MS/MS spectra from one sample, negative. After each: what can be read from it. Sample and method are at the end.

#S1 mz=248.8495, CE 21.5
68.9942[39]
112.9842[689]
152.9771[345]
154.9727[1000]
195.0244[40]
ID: Likely inorganic or metal-containing ion. The spectrum may be mixed. Observed at 27.9 min.

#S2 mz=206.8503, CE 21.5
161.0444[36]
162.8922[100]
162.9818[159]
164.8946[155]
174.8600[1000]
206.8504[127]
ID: Likely inorganic or metal-containing ion. The spectrum may be mixed. Observed at 27.8 min.

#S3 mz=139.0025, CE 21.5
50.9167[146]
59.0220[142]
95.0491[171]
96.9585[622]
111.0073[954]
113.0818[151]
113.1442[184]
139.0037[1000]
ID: Likely inorganic or metal-containing ion. This scan alone may not settle the call. The spectrum may be mixed. Observed at 27.8 min.

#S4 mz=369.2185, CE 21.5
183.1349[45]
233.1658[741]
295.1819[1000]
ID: Best ion formula, uncertain: C22H29N2O3-. Observed at 27.8 min.
Peak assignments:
  233.1658 C14H21N2O-
  295.1819 C19H23N2O- (C3H6O2 lost)

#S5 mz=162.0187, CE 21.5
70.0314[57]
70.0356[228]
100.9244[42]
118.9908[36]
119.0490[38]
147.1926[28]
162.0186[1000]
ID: Likely inorganic or metal-containing ion. This scan alone may not settle the call. Observed at 27.8 min.

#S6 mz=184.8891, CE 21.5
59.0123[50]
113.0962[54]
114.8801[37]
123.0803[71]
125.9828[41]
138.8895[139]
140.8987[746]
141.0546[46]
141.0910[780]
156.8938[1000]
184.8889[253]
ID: Mass differences fit CO to 156.8938, CO2 to 140.8987. The spectrum may be mixed. Observed at 27.9 min.

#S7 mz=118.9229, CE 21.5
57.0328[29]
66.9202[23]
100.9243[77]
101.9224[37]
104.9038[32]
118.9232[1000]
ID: Likely inorganic or metal-containing ion. The spectrum may be mixed. Observed at 27.9 min.

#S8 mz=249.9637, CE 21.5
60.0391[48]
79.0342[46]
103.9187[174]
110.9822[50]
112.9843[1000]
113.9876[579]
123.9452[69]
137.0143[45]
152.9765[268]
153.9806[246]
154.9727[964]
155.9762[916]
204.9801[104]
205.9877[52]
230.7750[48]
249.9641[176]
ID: Likely inorganic or metal-containing ion. Observed at 27.9 min.

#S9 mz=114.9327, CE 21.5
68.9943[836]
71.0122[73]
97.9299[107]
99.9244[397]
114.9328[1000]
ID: Likely inorganic or metal-containing ion. This scan alone may not settle the call. The spectrum may be mixed. Observed at 27.9 min.

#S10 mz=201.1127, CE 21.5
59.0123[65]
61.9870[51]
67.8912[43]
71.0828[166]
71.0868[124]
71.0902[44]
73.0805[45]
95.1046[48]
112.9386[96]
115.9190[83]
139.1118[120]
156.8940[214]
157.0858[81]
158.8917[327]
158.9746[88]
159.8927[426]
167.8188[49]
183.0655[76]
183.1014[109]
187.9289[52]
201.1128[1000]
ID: Composition C10H17O4-; not identified further. The spectrum may be mixed. Observed at 27.9 min.

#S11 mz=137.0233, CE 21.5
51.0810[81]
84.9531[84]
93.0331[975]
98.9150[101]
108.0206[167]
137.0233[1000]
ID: Mass differences fit CO2 to 93.0331. Observed at 27.8 min.

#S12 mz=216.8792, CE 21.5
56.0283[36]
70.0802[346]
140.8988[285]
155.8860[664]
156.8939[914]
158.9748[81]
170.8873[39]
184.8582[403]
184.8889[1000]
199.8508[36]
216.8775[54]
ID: Likely inorganic or metal-containing ion. Observed at 27.9 min.

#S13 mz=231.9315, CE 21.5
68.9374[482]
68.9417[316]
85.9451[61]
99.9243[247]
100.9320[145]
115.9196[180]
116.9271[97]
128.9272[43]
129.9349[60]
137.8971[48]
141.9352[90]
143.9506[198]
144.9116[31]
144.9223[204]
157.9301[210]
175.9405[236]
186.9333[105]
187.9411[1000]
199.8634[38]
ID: Likely inorganic or metal-containing ion. Observed at 27.8 min.

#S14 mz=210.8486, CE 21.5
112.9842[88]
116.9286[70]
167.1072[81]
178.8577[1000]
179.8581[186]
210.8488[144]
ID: Likely inorganic or metal-containing ion. Observed at 27.9 min.

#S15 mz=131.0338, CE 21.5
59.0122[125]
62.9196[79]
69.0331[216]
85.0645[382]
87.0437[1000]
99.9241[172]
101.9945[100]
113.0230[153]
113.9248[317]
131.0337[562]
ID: Mass differences fit CO2 to 87.0437. The spectrum may be mixed. Observed at 27.8 min.

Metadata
Species: Solanum lycopersicum
Instrument: Thermo Q Exactive Plus Orbitrap
Study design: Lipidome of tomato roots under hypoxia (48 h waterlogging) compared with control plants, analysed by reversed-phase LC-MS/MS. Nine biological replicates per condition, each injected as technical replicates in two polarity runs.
Run details: strain: Moneymaker; extract: isopropanol/chloroform/methanol lipid extraction; material: roots; treatment: control (no waterlogging); method: C30 reversed phase, negative mode
Study: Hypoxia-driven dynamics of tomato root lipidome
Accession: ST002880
